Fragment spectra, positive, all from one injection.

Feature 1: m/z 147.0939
# dominant
147.0934 [C9H11N2+ precursor]
# major
132.0695
# minor
92.0474 [C6H6N+], 119.0604 [C7H7N2+], 131.0616 [C8H7N2+], 133.0731
What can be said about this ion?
Ion C9H11N2+, likely [M+H]+ of C9H10N2; structure open. This scan alone may not settle the call. Estimated probability 0.71. Elutes at 77 s.
Possible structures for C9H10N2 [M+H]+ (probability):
- 2-Ethylbenzimidazole, CCc1nc2ccccc2[nH]1, p=0.39
- other, p=0.61

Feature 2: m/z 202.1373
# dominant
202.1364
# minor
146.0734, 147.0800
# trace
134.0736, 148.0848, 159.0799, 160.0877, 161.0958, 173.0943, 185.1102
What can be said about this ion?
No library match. No formula scored well. Precursor loses C3H6 to 160.0877, C4H8 to 146.0734. Elutes at 149 s.

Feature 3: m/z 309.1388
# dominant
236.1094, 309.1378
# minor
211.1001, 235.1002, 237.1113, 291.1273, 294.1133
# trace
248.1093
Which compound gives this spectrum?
Reads as metal adduct ion. Estimated probability 0.65. Elutes at 171 s.

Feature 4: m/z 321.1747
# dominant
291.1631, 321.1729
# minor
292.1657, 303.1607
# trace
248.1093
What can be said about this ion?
Reads as metal adduct ion. Estimated probability 0.63. Elutes at 189 s.

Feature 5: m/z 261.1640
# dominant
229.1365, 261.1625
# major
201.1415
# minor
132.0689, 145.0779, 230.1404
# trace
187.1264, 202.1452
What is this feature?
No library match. Ranked ion formulas (unconfirmed): C12H25N2O2S+ (77% of fragment height). Precursor loses CH4O to 229.1365, C2H4O2 to 201.1415. Elutes at 194 s.

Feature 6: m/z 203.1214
# dominant
203.1201 [C12H15N2O+ precursor]
# minor
147.0554 [C8H7N2O+], 148.0641, 161.0726 [C9H9N2O+]
# trace
149.0674
Best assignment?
Ion C12H15N2O+, likely [M+H]+ of C12H14N2O; structure open. This scan alone may not settle the call. Estimated probability 0.72. Elutes at 195 s.

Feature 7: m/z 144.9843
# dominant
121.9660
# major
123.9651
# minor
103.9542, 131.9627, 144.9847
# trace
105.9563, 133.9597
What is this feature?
Reads as inorganic or metal-containing ion. This scan alone may not settle the call. Estimated probability 0.67. Elutes at 537 s.

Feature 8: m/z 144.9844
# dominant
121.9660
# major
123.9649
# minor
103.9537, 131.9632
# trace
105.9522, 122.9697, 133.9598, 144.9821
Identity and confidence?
Reads as inorganic or metal-containing ion. This scan alone may not settle the call. Estimated probability 0.72. Elutes at 568 s.

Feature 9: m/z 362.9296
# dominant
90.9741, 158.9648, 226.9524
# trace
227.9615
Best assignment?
Reads as inorganic or metal-containing ion. Estimated probability 0.80. Elutes at 601 s.

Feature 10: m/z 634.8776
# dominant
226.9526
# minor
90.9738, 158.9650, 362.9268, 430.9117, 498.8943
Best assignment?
Reads as inorganic or metal-containing ion. Estimated probability 0.80. Elutes at 602 s.

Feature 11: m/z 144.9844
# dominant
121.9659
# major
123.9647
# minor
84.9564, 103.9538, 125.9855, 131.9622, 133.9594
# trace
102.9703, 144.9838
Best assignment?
Reads as inorganic or metal-containing ion. Estimated probability 0.80. Elutes at 604 s.

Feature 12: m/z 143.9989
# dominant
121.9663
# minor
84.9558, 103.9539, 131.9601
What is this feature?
Reads as inorganic or metal-containing ion. Estimated probability 0.80. Elutes at 609 s.
